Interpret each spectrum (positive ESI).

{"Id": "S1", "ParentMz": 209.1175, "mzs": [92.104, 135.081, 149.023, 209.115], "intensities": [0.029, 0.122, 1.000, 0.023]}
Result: Best ion formula, uncertain: C12H17O3+. A better scan would help confirm this. Much of the strong signal is not assigned to this ion. The spectrum may be mixed. Retention time: 294 s. CE 30.

{"Id": "S2", "Z": "1+", "ParentMz": 376.2121, "mzs": [50.981, 69.034, 95.086, 99.984, 135.081, 191.107, 209.118, 282.984, 330.337], "intensities": [0.355, 0.384, 0.485, 0.480, 0.842, 1.000, 0.422, 0.439, 0.450], "assignment": ["", "C4H5O+", "C7H11+", "", "C9H11O+", "C12H15O2+ (piece *C(C)(C)c1ccc(OCC2CO2)cc1)", "C12H17O3+ (piece *C(C)(C)c1ccc(OCC(O)CO)cc1)", "", ""]}
Result: Likely Bisphenol A (2,3-dihydroxypropyl) glycidyl ether, CC(C)(c1ccc(OCC(O)CO)cc1)c1ccc(OCC2CO2)cc1 (C21H26O5, [M+NH4]+). Retention time: 294 s. CE 30.
Candidates for C21H26O5 [M+NH4]+, with the chance of each: 0.79 Bisphenol A (2,3-dihydroxypropyl) glycidyl ether, CC(C)(c1ccc(OCC(O)CO)cc1)c1ccc(OCC2CO2)cc1; 0.09 COC(O)COc1ccc(C(C)(C)c2ccc(OCC3CO3)cc2)cc1; 0.12 something else

{"Id": "S3", "Z": "1+", "ParentMz": 279.1593, "mzs": [57.071, 92.101, 92.106, 128.154, 149.023], "intensities": [0.206, 0.039, 0.025, 0.021, 1.000], "assignment": ["C4H9+", "", "", "", "C8H5O3+"]}
Result: Tentatively Diisobutyl phthalate, CC(C)COC(=O)c1ccccc1C(=O)OCC(C)C or a related isomer (C16H22O4, [M+H]+). Class: Benzene and substituted derivatives. Retention time: 295 s. CE 30.
Candidates for C16H22O4 [M+H]+, with the chance of each: 0.30 Dibutyl phthalate, CCCCOC(=O)c1ccccc1C(=O)OCCCC; 0.17 Diisobutyl phthalate, CC(C)COC(=O)c1ccccc1C(=O)OCC(C)C; 0.07 MEHP, CCCCC(CC)COC(=O)c1ccccc1C(=O)O; 0.03 Octyl hydrogen phthalate, CCCCCCCCOC(=O)c1ccccc1C(=O)O; 0.43 something else

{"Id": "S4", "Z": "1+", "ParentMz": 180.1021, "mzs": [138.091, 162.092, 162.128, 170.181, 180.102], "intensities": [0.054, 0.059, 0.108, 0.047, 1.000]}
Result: Likely formula C10H13NO2 ([M+H]+, ion C10H14NO2+). Retention time: 296 s. CE 30.

{"Id": "S5", "Z": "1+", "ParentMz": 394.2227, "mzs": [79.941, 118.936, 133.834, 135.081, 209.118, 307.188, 327.875], "intensities": [0.175, 0.205, 0.189, 0.570, 1.000, 0.199, 0.214], "assignment": ["", "", "", "C9H11O+", "C12H17O3+ (piece *C(C)(C)c1ccc(OCC(O)CO)cc1)", "", ""]}
Result: Likely Bisphenol A bis(2,3-dihydroxypropyl) ether, CC(C)(c1ccc(OCC(O)CO)cc1)c1ccc(OCC(O)CO)cc1 (C21H28O6, [M+NH4]+). Class: Benzene and substituted derivatives. Retention time: 297 s. CE 30.
Candidates for C21H28O6 [M+NH4]+, with the chance of each: 0.84 Bisphenol A bis(2,3-dihydroxypropyl) ether, CC(C)(c1ccc(OCC(O)CO)cc1)c1ccc(OCC(O)CO)cc1; 0.16 something else

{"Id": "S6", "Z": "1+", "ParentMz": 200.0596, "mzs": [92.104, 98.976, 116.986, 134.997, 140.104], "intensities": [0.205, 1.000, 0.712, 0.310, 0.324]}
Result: Likely calcium adduct ion: CaC7H14NO3+. The spectrum may be mixed. Retention time: 297 s. CE 30.

{"Id": "S7", "ParentMz": 227.1281, "mzs": [69.071, 92.104, 95.072, 95.086, 107.086, 109.101, 113.060, 121.101, 123.081, 187.183], "intensities": [0.406, 0.645, 0.385, 0.837, 0.377, 0.526, 0.395, 0.570, 1.000, 0.375], "assignment": ["C5H9+", "", "", "C7H11+", "C8H11+", "C8H13+", "C6H9O2+", "C9H13+", "C8H11O+", ""]}
Result: Best ion formula, uncertain: C12H19O4+. The spectrum may be mixed. Retention time: 298 s. CE 30.

{"Id": "S8", "ParentMz": 195.1382, "mzs": [89.061, 95.086, 107.086, 120.901, 121.102, 133.086, 135.117, 137.096, 154.121, 195.138], "intensities": [0.506, 0.168, 0.207, 0.156, 0.409, 0.159, 0.209, 0.495, 1.000, 0.313], "assignment": ["", "C7H11+", "C8H11+ (C4H8O2 lost)", "", "C9H13+ (C3H6O2 lost)", "", "C10H15+ (C2H4O2 lost)", "C9H13O+ (C3H6O lost)", "", "precursor"]}
Result: Likely formula C12H18O2 ([M+H]+, ion C12H19O2+). The spectrum may be mixed. Retention time: 298 s. CE 30.

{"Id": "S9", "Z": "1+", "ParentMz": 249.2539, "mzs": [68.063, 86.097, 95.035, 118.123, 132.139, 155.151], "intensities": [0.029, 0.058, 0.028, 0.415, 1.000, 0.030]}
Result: Fragments with one fitting formula: 132.139 C7H18NO+, 118.123 C6H16NO+. Formula: undetermined. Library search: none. Retention time: 298 s. CE 30.

{"Id": "S10", "Z": "1+", "ParentMz": 213.1488, "mzs": [57.071, 125.098, 195.138], "intensities": [0.800, 0.742, 1.000], "assignment": ["C4H9+", "C8H13O+ (C4H8O2 lost)", ""]}
Result: Best ion formula, uncertain: C12H21O3+. The spectrum may be mixed. Retention time: 299 s. CE 30.
Candidates for C12H20O3 [M+H]+, with the chance of each: 0.14 5,7,9-trioxadispiro[5.1.58.26]pentadecane, C1CCC2(CCC3(CCCCO3)O2)OC1; 0.04 4-methyl-3-prop-1-en-2-yl-1,2,5-trioxaspiro[5.5]undecane, C=C(C)C1OOC2(CCCCC2)OC1C; 0.04 C=CCC1OCC2(O)COC(CCC)C12; 0.78 something else

{"Id": "S11", "Z": "1+", "ParentMz": 154.1204, "mzs": [50.027, 58.066, 59.074, 72.081, 84.082, 92.103, 111.066, 112.075, 125.081, 154.123], "intensities": [0.085, 0.151, 0.129, 0.194, 0.201, 0.115, 0.299, 0.125, 0.289, 1.000], "assignment": ["", "C3H8N+ (C4H9NaO lost)", "", "C4H10N+ (C3H7NaO lost)", "C5H10N+ (C2H7NaO lost)", "", "", "", "", "precursor"]}
Result: Best ion formula, uncertain: C7H17NNaO+. A better scan would help confirm this. Retention time: 300 s. CE 30.
Candidates for C7H17NO [M+Na]+, with the chance of each: 0.18 N,N-diethylpropan-2-amine oxide, CC[N+]([O-])(CC)C(C)C; 0.05 N,N-diethylpropan-1-amine oxide, CCC[N+]([O-])(CC)CC (in silico); 0.77 something else

{"Id": "S12", "Z": "1+", "ParentMz": 263.2696, "mzs": [53.909, 92.104, 127.963, 132.138, 146.154, 161.066, 164.931, 221.919], "intensities": [0.065, 0.103, 0.074, 1.000, 0.150, 0.133, 0.170, 0.075], "assignment": ["", "", "", "C7H18NO+", "C8H20NO+", "", "", ""]}
Result: Likely formula C7H17NO ([2M+H]+, ion C14H35N2O2+). Class: Organonitrogen compounds. Another ion of the same compound would help confirm this. Retention time: 300 s. CE 30.

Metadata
Organism or sample type: Homo sapiens
MS platform: Thermo Q Exactive Orbitrap
This injection: material: melanoma cells; extract: methanol; method: positive ion mode, C18 reversed phase; strain: A375; chromatography: Reversed phase; Phenomenex Kinetex C18 (30 x 2.1mm,1.7 um)
Study: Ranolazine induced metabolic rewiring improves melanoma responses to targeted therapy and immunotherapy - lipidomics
